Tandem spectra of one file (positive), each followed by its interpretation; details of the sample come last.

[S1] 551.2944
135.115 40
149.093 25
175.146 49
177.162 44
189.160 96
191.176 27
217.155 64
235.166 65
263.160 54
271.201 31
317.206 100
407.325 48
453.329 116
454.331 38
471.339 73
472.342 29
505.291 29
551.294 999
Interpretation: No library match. Formula: undetermined. Neutral losses: CH2O2 to 505.291, SO3 to 471.339. Retention time: 370 s.

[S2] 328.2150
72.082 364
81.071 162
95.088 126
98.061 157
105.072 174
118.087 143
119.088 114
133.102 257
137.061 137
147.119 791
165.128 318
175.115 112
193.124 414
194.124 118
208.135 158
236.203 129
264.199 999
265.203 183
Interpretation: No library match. Formula: undetermined. Neutral losses: CH2O2 + H2O to 264.199. By mass alone: 165.128 C11H17O+, 118.087 C5H12NO2+, 72.082 C4H10N+. Retention time: 351 s.

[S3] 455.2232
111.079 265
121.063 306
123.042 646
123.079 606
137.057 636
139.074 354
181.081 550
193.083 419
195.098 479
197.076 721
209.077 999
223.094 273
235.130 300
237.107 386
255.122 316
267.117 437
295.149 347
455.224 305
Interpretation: C21H36NaO9+; most likely C21H36O9 as [M+Na]+. No structure assigned. A better scan would help confirm this. Retention time: 624 s.
Annotated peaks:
  111.079: C5H12NaO+
  121.063: C6H10NaO+
  137.057: C6H10NaO2+
  139.074: C6H12NaO2+
  193.083: C9H14NaO3+
  195.098: C9H16NaO3+
  209.077: C9H14NaO4+
  223.094: C10H16NaO4+
  235.130: C12H20NaO3+
  255.122: C13H19O5+
  295.149: C14H24NaO5+ (C7H12O4 lost)
  455.224: C21H36NaO9+ (precursor)

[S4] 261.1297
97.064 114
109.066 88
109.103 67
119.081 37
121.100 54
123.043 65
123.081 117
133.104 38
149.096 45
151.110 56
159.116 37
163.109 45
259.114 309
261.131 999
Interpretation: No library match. Formula candidates: C16H21OS+ 0.19. By mass alone: 109.066 C7H9O+. Retention time: 629 s.

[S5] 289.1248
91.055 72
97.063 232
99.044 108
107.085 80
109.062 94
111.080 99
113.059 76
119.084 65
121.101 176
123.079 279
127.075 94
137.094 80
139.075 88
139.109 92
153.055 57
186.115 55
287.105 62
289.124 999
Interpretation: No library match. Formula candidates: C11H22NaO7+ 0.11. Neutral losses: C6H12O6 to 109.062. By mass alone: 121.101 C9H13+, 107.085 C8H11+, 91.055 C7H7+. Commonly read as 91.055 (benzyl or tropylium), though other structures fit. Retention time: 603 s.

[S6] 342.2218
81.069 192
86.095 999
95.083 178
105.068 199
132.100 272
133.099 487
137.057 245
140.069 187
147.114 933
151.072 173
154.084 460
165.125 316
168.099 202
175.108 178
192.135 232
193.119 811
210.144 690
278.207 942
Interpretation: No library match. Formula: undetermined. Neutral losses: CH2O2 + H2O to 278.207. Retention time: 370 s.

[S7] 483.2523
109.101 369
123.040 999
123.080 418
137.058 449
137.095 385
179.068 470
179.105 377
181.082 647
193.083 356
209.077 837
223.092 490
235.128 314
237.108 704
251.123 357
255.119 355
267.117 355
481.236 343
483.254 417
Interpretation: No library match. Formula: undetermined. By mass alone: 109.101 C8H13+. Retention time: 596 s.

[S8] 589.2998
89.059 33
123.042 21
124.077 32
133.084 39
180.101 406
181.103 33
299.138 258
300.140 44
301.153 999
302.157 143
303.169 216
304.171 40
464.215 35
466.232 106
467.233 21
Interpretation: C33H41N4O6+; most likely C33H40N4O6 as [M+H]+. No structure assigned. Retention time: 424 s.
Annotated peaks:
  180.101: C10H14NO2+
  299.138: C17H19N2O3+
  301.153: C17H21N2O3+
  303.169: C17H23N2O3+
  466.232: C26H32N3O5+ (C7H9NO lost)
Structure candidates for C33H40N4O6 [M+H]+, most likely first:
  C=CC1=C(C)C(Cc2[nH]c(Cc3[nH]c(CC4NC(=O)C(C)=C4C=C)c(C)c3CCC(=O)O)c(CCC(=O)O)c2C)NC1=O, p=30%
  C=CC1=C(C)C(Cc2[nH]c(Cc3[nH]c(CC4NC(=O)C(C=C)=C4C)c(C)c3CCC(=O)O)c(CCC(=O)O)c2C)NC1=O (in silico), p=3%
  not listed, p=67%

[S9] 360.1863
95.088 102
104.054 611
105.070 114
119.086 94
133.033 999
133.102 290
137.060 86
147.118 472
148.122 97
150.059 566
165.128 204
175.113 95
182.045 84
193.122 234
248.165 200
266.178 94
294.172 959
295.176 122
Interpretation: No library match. Formula candidates: C17H30NO5S+ 0.14. By mass alone: 165.128 C11H17O+, 147.118 C11H15+, 133.102 C10H13+, 119.086 C9H11+, 105.070 C8H9+. Retention time: 352 s.

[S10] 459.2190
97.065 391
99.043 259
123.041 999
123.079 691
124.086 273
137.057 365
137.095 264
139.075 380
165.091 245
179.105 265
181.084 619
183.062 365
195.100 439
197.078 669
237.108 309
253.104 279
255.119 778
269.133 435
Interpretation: Tentative composition C20H36NaO10+. This ion alone may not settle the call. Retention time: 629 s.
Annotated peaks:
  97.065: C6H9O+
  99.043: C3H8NaO2+
  123.079: C8H11O+
  137.057: C6H10NaO2+
  137.095: C9H13O+
  139.075: C8H11O2+
  165.091: C10H13O2+
  179.105: C9H16NaO2+
  183.062: C7H12NaO4+
  195.100: C9H16NaO3+
  197.078: C8H14NaO4+
  237.108: C11H18NaO4+
  253.104: C11H18NaO5+
  255.119: C11H20NaO5+

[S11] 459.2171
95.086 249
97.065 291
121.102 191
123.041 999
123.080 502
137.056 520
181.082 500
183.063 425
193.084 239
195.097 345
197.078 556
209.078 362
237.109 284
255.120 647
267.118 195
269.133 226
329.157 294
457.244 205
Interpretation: Probably not a sample metabolite as such: magnesium adduct ion, MgC16H38N3O8Cl+. Retention time: 599 s.

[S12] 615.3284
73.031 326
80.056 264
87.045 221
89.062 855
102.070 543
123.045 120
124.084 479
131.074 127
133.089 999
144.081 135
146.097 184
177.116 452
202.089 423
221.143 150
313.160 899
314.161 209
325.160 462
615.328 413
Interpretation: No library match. Formula: undetermined. By mass alone: 146.097 C10H12N+, 144.081 C10H10N+. Retention time: 346 s.

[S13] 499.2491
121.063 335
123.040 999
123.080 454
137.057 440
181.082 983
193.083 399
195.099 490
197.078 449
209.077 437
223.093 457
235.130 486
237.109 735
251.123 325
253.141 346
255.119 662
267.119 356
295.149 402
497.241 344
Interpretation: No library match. Formula: undetermined. Retention time: 623 s.

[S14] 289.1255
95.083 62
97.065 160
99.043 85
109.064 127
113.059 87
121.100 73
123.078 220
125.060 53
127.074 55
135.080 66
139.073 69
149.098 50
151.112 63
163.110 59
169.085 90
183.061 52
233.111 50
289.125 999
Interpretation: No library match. Formula candidates: C11H22NaO7+ 0.14. Neutral losses: C6H10O5 to 127.074. Retention time: 602 s.

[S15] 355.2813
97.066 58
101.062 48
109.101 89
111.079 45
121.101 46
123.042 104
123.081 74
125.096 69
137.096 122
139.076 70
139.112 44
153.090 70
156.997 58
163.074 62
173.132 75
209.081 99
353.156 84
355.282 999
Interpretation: The ion is C21H39O4+. A better scan would help confirm this. Retention time: 466 s.
Annotated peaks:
  109.101: C8H13+
  111.079: C7H11O+
  121.101: C9H13+
  123.081: C8H11O+
  125.096: C8H13O+
  137.096: C9H13O+
  139.076: C8H11O2+
  139.112: C9H15O+
  153.090: C9H13O2+
  163.074: C10H11O2+ (C11H28O2 lost)
  173.132: C13H17+ (C8H22O4 lost)
  355.282: C21H39O4+ (precursor)

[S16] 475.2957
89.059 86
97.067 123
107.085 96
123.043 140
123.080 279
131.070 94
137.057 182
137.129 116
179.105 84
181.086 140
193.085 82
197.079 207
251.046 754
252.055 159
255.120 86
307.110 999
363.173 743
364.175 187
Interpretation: C28H44O4P+; most likely C28H43O4P as [M+H]+. No structure assigned. Retention time: 504 s.
Annotated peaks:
  107.085: C8H11+
  123.080: C8H11O+
  251.046: C12H12O4P+
  252.055: C12H13O4P+•
  307.110: C16H20O4P+ (C12H24 lost)
  363.173: C20H28O4P+ (C8H16 lost)
Structure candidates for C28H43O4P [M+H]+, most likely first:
  bis(2,4-ditert-butylphenyl) hydrogen phosphate, CC(C)(C)c1ccc(OP(=O)(O)Oc2ccc(C(C)(C)C)cc2C(C)(C)C)c(C(C)(C)C)c1, p=44%
  bis(2,6-ditert-butylphenyl) hydrogen phosphate, CC(C)(C)c1cccc(C(C)(C)C)c1OP(=O)(O)Oc1c(C(C)(C)C)cccc1C(C)(C)C, p=7%
  bis(4-tert-butylphenyl) 2-ethylhexyl phosphate, CCCCC(CC)COP(=O)(Oc1ccc(C(C)(C)C)cc1)Oc1ccc(C(C)(C)C)cc1, p=4%
  CC(C)(C)CC(C)(C)c1ccc(OP(=O)(O)Oc2ccc(C(C)(C)CC(C)(C)C)cc2)cc1, p=3%
  not listed, p=42%

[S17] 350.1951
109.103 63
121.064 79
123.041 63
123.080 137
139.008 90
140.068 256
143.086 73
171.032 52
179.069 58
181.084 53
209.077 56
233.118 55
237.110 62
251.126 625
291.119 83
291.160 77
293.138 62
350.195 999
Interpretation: C17H29NNaO5+; most likely C17H29NO5 as [M+Na]+. No structure assigned. This ion alone may not settle the call. Retention time: 354 s.
Annotated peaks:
  121.064: C8H9O+
  123.080: C8H11O+
  140.068: C5H11NNaO2+
  143.086: C11H11+
  179.069: C8H12NaO3+ (C9H17NO2 lost)
  181.084: C8H14NaO3+ (C9H15NO2 lost)
  209.077: C9H14NaO4+ (C8H15NO lost)
  233.118: C14H17O3+ (C3H12NNaO2 lost)
  291.119: C14H20NaO5+ (C3H9N lost)
  291.160: C17H23O4+ (H6NNaO lost)
  350.195: C17H29NNaO5+ (precursor)

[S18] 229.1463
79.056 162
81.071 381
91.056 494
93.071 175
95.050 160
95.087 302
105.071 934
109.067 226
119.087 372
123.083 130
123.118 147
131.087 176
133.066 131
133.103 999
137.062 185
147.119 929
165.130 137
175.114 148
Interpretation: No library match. Formula: undetermined. Neutral losses: 3 H2O to 175.114, CH2O2 + H2O to 165.130. By mass alone: 123.118 C9H15+, 95.050 C6H7O+. Retention time: 341 s.

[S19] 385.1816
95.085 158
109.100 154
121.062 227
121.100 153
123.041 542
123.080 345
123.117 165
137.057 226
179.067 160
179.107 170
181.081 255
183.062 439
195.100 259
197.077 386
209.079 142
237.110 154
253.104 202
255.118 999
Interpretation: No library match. Formula: undetermined. By mass alone: 123.117 C9H15+. Retention time: 610 s.

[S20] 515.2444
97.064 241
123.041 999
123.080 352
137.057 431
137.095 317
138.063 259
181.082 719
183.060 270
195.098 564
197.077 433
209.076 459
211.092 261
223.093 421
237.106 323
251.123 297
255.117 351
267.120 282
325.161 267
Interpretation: Tentative composition C21H35N6O9+. The call may need more than this one scan. Retention time: 594 s.
Annotated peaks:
  97.064: C6H9O+
  123.080: C8H11O+
  137.095: C9H13O+
  211.092: C6H15N2O6+
  251.123: C9H19N2O6+

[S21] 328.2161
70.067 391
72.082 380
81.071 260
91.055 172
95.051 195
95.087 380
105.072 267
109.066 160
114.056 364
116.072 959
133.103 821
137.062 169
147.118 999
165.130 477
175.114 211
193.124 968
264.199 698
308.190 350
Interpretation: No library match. Formula: undetermined. Neutral losses: CH2O2 + H2O to 264.199. By mass alone: 91.055 C7H7+, 81.071 C6H9+. Commonly read as 91.055 (benzyl or tropylium), though other structures fit. Retention time: 342 s.

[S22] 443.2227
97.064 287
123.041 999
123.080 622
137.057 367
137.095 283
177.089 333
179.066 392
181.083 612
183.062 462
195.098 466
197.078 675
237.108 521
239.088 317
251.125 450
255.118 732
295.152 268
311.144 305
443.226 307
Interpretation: C20H36NaO9+; most likely C20H36O9 as [M+Na]+. No structure assigned. Retention time: 611 s.
Annotated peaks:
  123.080: C8H11O+
  137.057: C6H10NaO2+
  137.095: C7H14NaO+
  177.089: C9H14NaO2+
  181.083: C8H14NaO3+
  183.062: C7H12NaO4+
  195.098: C9H16NaO3+
  197.078: C8H14NaO4+
  237.108: C11H18NaO4+
  239.088: C10H16NaO5+
  251.125: C12H20NaO4+ (C8H16O5 lost)
  295.152: C14H24NaO5+ (C6H12O4 lost)
  443.226: C20H36NaO9+ (precursor)

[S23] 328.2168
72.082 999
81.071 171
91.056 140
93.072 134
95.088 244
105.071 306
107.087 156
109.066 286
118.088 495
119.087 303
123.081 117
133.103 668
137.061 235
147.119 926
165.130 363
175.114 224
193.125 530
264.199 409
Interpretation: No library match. Formula: undetermined. Neutral losses: CH2O2 + H2O to 264.199. By mass alone: 123.081 C8H11O+, 109.066 C7H9O+, 81.071 C6H9+. Retention time: 359 s.

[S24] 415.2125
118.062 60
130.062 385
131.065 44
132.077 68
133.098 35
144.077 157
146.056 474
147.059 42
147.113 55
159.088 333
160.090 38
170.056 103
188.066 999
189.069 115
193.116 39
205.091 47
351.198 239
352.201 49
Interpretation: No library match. Formula: undetermined. Neutral losses: CH2O2 + H2O to 351.198. Retention time: 367 s.

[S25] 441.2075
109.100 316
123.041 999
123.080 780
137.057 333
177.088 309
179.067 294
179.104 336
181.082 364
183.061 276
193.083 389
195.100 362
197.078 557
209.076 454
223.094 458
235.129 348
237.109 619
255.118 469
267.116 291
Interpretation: Tentative composition C20H34NaO9+. A better scan would help confirm this. Retention time: 609 s.
Annotated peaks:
  109.100: C8H13+
  123.080: C8H11O+
  137.057: C6H10NaO2+
  177.088: C9H14NaO2+
  179.067: C8H12NaO3+
  179.104: C9H16NaO2+
  183.061: C7H12NaO4+
  193.083: C9H14NaO3+
  195.100: C9H16NaO3+
  197.078: C8H14NaO4+
  223.094: C10H16NaO4+
  235.129: C12H20NaO3+
  237.109: C11H18NaO4+
  255.118: C11H20NaO5+ (C9H14O4 lost)

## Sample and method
Sample origin: Homo sapiens
MS platform: maXis
Extract: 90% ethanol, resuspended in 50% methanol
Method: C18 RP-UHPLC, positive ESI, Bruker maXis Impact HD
Material: feces (swab extract)
Study: feeding study
Accession: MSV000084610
